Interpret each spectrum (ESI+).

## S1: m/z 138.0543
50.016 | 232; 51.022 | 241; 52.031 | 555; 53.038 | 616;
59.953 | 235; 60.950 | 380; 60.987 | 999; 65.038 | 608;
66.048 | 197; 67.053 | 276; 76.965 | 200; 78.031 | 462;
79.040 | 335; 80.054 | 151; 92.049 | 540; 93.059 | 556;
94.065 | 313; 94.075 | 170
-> Ion formula C7H8NO2+; adduct and structure open. Elutes at 99 s.

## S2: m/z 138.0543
51.021 | 436 "C4H3+ loss of C3H5NO2"; 52.031 | 96; 57.934 | 163; 58.951 | 102;
60.986 | 999; 63.941 | 137; 65.039 | 855 "C5H5+ loss of C2H3NO2"; 66.031 | 217;
66.046 | 458; 67.039 | 108; 67.052 | 111; 78.033 | 193 "C5H4N+ loss of C2H4O2";
79.042 | 387; 80.049 | 335 "C5H6N+ loss of C2H2O2"; 92.050 | 792 "C6H6N+ loss of CH2O2"; 93.058 | 247;
94.064 | 164 "C6H8N+ loss of CO2"; 107.018 | 88
-> Ion formula C7H8NO2+; adduct and structure open. Likely class: Pyridines and derivatives. Elutes at 102 s.

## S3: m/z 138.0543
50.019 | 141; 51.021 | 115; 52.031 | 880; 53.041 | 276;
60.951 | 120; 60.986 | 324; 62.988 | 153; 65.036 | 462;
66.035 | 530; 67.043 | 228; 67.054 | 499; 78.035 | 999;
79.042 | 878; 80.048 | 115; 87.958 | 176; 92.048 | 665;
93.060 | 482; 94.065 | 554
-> Ion formula C7H8NO2+; adduct and structure open. This scan alone may not settle the call. Elutes at 107 s.

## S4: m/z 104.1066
50.988 | 78; 54.037 | 112; 58.066 | 999 "C3H8N+ loss of C2H6O"; 60.081 | 155 "C3H10N+ loss of C2H4O";
62.950 | 120; 70.065 | 54 "C4H8N+ loss of CH6O"; 74.922 | 77; 87.930 | 50;
88.941 | 105; 91.061 | 70
-> Ion formula C5H14NO+; adduct and structure open. This scan alone may not settle the call. Elutes at 113 s.

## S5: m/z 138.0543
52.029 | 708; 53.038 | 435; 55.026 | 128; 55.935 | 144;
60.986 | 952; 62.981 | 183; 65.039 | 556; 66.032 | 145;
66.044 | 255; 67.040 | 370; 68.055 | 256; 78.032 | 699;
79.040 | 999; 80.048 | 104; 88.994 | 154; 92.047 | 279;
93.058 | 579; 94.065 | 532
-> Ion formula C7H8NO2+; adduct and structure open. This scan alone may not settle the call. Elutes at 96 s.

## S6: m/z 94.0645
50.013 | 144; 51.022 | 269 "C4H3+ loss of C2H5N"; 51.939 | 42; 52.030 | 999;
53.041 | 66; 67.027 | 389; 67.043 | 117; 67.937 | 51;
78.037 | 101; 79.040 | 162; 80.049 | 396 "C5H6N+ loss of CH2"; 94.064 | 30 "C6H8N+ precursor"
-> Ion C6H8N+, likely [M+H]+ of C6H7N; structure open. This scan alone may not settle the call. Elutes at 99 s.
Chance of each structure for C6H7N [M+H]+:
  2-Methylpyridine, Cc1ccccn1 17%
  Aniline, Nc1ccccc1 9%
  3-Methylpyridine, Cc1cccnc1 6%
  4-Methylpyridine, Cc1ccncc1 3%
  none of these 65%

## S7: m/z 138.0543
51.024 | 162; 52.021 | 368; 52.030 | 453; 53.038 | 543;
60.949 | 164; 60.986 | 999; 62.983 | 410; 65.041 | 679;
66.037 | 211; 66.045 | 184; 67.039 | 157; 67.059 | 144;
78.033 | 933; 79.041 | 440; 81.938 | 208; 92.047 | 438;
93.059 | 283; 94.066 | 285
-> Ion formula C7H8NO2+; adduct and structure open. This scan alone may not settle the call. Some main peaks are unassigned, so the spectrum may be mixed. Elutes at 95 s.

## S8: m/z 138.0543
51.023 | 406 "C4H3+ loss of C3H5NO2"; 52.029 | 821; 53.039 | 323 "C4H5+ loss of C3H3NO2"; 55.935 | 292;
60.950 | 271; 60.987 | 999; 65.039 | 935 "C5H5+ loss of C2H3NO2"; 66.041 | 353;
66.049 | 374; 67.054 | 267 "C5H7+ loss of C2HNO2"; 78.035 | 641 "C5H4N+ loss of C2H4O2"; 79.042 | 692;
80.048 | 105 "C5H6N+ loss of C2H2O2"; 82.066 | 111 "C5H8N+ loss of C2O2"; 91.038 | 126; 92.052 | 446;
93.056 | 537; 94.062 | 140
-> Ion formula C7H8NO2+; adduct and structure open. Likely class: Pyridines and derivatives. Elutes at 114 s.

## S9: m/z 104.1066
58.065 | 999 "C3H8N+ loss of C2H6O"; 60.060 | 92; 60.084 | 192; 74.922 | 111
-> Ion formula C5H14NO+; adduct and structure open. This scan alone may not settle the call. Elutes at 106 s.

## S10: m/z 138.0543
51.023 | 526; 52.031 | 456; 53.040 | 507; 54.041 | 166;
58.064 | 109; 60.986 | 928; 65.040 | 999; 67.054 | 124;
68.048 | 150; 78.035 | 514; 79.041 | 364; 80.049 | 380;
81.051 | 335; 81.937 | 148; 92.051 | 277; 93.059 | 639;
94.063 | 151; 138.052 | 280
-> Ion formula C7H8NO2+; adduct and structure open. This scan alone may not settle the call. Some main peaks are unassigned, so the spectrum may be mixed. Elutes at 108 s.

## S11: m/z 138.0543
52.030 | 650; 53.038 | 481 "C4H5+ loss of C3H3NO2"; 59.955 | 138; 60.951 | 253;
60.987 | 569; 61.990 | 105; 65.039 | 488 "C5H5+ loss of C2H3NO2"; 66.037 | 343;
67.053 | 137 "C5H7+ loss of C2HNO2"; 78.033 | 945 "C5H4N+ loss of C2H4O2"; 78.961 | 182; 79.040 | 999;
80.046 | 119; 80.055 | 150; 81.934 | 127; 92.049 | 578 "C6H6N+ loss of CH2O2";
93.056 | 566; 94.065 | 493 "C6H8N+ loss of CO2"
-> Ion formula C7H8NO2+; adduct and structure open. This scan alone may not settle the call. Elutes at 108 s.

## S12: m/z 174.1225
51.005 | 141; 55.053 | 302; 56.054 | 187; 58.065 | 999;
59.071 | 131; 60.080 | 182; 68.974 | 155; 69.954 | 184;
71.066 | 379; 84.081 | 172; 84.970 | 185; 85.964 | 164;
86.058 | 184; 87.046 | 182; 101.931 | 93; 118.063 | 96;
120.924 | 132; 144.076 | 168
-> Tentative composition C7H16N3O2+. This scan alone may not settle the call. Some main peaks are unassigned, so the spectrum may be mixed. Elutes at 109 s.

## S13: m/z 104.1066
50.019 | 66; 50.989 | 64; 51.024 | 380; 54.037 | 79;
58.065 | 999 "C3H8N+ loss of C2H6O"; 60.080 | 93 "C3H10N+ loss of C2H4O"; 62.982 | 73; 74.918 | 99;
88.921 | 101; 100.934 | 167
-> Ion formula C5H14NO+; adduct and structure open. This scan alone may not settle the call. Elutes at 109 s.

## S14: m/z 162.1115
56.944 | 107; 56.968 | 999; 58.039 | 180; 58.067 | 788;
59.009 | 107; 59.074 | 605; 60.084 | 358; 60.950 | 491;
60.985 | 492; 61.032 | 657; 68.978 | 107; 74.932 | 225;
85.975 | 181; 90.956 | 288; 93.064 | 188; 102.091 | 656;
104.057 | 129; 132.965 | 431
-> Tentative composition C7H16NO3+. Some main peaks are unassigned, so the spectrum may be mixed. Elutes at 113 s.

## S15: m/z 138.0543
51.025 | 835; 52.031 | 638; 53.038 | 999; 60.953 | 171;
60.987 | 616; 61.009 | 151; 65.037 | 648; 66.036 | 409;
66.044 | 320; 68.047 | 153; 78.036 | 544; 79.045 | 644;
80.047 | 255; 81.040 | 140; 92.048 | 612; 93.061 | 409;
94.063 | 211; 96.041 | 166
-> Ion formula C7H8NO2+; adduct and structure open. This scan alone may not settle the call. Some main peaks are unassigned, so the spectrum may be mixed. Elutes at 103 s.

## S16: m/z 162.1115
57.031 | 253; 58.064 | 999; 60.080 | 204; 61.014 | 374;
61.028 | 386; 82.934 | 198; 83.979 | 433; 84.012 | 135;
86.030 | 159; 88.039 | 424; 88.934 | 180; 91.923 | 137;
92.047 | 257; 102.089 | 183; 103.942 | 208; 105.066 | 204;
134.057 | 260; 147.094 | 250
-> Tentative composition C7H16NO3+. Some main peaks are unassigned, so the spectrum may be mixed. Elutes at 104 s.

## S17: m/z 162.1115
55.974 | 68; 56.965 | 190; 58.065 | 999 "C3H8N+"; 59.073 | 160;
60.080 | 130 "C3H10N+"; 60.985 | 204; 61.027 | 65; 61.085 | 57;
63.025 | 74; 65.038 | 73 "C5H5+ loss of C2H11NO3"; 67.996 | 103; 85.027 | 69 "C4H5O2+ loss of C3H11NO";
92.048 | 94; 100.936 | 83; 102.954 | 84; 108.048 | 124;
121.073 | 66; 142.891 | 80
-> Tentative composition C7H16NO3+. Elutes at 122 s.

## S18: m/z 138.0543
51.025 | 92; 52.016 | 155; 53.038 | 135 "C4H5+ loss of C3H3NO2"; 55.936 | 317;
56.031 | 108; 56.047 | 142; 60.988 | 233; 62.962 | 124;
65.039 | 999 "C5H5+ loss of C2H3NO2"; 66.034 | 314 "C4H4N+ loss of C3H4O2"; 67.043 | 182; 67.052 | 99;
78.035 | 394; 79.043 | 840; 84.086 | 75; 87.954 | 109;
92.049 | 351 "C6H6N+ loss of CH2O2"; 94.065 | 254 "C6H8N+ loss of CO2"
-> Ion formula C7H8NO2+; adduct and structure open. This scan alone may not settle the call. Elutes at 120 s.

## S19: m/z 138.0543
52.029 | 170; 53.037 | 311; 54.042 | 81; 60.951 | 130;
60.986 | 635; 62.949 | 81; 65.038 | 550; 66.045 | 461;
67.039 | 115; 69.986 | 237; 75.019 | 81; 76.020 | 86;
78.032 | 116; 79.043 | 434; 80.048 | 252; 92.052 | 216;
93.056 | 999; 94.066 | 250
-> Ion formula C7H8NO2+; adduct and structure open. This scan alone may not settle the call. Some main peaks are unassigned, so the spectrum may be mixed. Elutes at 103 s.

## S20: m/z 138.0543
50.015 | 216; 51.021 | 264 "C4H3+ loss of C3H5NO2"; 52.029 | 393; 53.039 | 267 "C4H5+ loss of C3H3NO2";
60.949 | 105; 60.985 | 999; 64.032 | 91; 65.038 | 877 "C5H5+ loss of C2H3NO2";
66.049 | 200; 67.054 | 583 "C5H7+ loss of C2HNO2"; 77.026 | 85; 78.032 | 401 "C5H4N+ loss of C2H4O2";
79.047 | 176; 80.050 | 186 "C5H6N+ loss of C2H2O2"; 92.050 | 330 "C6H6N+ loss of CH2O2"; 93.052 | 157;
94.066 | 269 "C6H8N+ loss of CO2"; 95.067 | 127
-> Ion formula C7H8NO2+; adduct and structure open. Likely class: Pyridines and derivatives. Elutes at 112 s.

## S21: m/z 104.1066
50.017 | 116; 50.987 | 72; 51.024 | 90; 56.050 | 112 "C3H6N+ loss of C2H8O";
58.065 | 999 "C3H8N+ loss of C2H6O"; 59.067 | 141; 60.082 | 116; 65.995 | 47;
74.922 | 52; 75.927 | 56; 88.935 | 49; 91.926 | 79
-> Ion formula C5H14NO+; adduct and structure open. This scan alone may not settle the call. Elutes at 121 s.

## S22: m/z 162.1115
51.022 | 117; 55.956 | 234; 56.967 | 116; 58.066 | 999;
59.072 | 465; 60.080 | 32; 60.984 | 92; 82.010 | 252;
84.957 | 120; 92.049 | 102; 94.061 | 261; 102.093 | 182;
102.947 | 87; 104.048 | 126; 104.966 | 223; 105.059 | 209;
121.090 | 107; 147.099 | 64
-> Tentative composition C7H16NO3+. Elutes at 99 s.

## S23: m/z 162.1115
51.023 | 117 "C4H3+"; 55.019 | 200; 55.933 | 48; 56.962 | 205;
57.060 | 202; 58.066 | 999 "C3H8N+"; 60.080 | 164 "C3H10N+"; 61.026 | 221;
62.036 | 50; 65.037 | 188 "C5H5+ loss of C2H11NO3"; 77.037 | 190; 84.958 | 94;
85.996 | 122; 89.943 | 129; 91.057 | 82; 91.940 | 35;
94.051 | 46 "C2H8NO3+ loss of C5H8"; 131.056 | 75
-> Tentative composition C7H16NO3+. Elutes at 109 s.

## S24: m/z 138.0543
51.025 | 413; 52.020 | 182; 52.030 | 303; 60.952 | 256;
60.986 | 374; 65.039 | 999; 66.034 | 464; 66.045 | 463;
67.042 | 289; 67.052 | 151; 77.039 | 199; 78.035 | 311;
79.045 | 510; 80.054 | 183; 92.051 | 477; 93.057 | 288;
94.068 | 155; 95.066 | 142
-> Ion formula C7H8NO2+; adduct and structure open. This scan alone may not settle the call. Elutes at 123 s.

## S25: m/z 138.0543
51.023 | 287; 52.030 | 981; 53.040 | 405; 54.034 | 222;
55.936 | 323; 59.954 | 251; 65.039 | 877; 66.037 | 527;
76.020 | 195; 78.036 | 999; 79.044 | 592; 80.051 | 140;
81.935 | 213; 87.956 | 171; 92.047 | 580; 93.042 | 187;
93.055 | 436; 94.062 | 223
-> Ion formula C7H8NO2+; adduct and structure open. This scan alone may not settle the call. Some main peaks are unassigned, so the spectrum may be mixed. Elutes at 116 s.

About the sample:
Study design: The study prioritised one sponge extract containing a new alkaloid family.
Sample metadata: method: UPLC-QTOF MS/MS, Agilent 6545; run type: standard
Data set: Marine Specimens Lab
